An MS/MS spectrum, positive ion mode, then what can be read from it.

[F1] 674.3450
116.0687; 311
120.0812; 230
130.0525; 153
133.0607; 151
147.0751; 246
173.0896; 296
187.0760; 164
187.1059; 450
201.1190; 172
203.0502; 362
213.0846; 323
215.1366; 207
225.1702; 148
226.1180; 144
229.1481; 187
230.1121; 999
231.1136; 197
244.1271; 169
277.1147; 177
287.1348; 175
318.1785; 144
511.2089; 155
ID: Low-mass fragments fit 147.0751 C5H11N2O3+, 120.0812 C8H10N+. Possible markers: 120.0812 (phenylalanine immonium). Formula: undetermined. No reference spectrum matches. RT 236 s.

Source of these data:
The study covers: Homo sapiens, Rattus norvegicus
Acquired on: maXis
Preparation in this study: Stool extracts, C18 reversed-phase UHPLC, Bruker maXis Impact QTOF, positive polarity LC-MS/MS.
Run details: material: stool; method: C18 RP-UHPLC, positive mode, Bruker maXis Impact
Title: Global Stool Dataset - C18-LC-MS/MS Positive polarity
Keywords: Stool
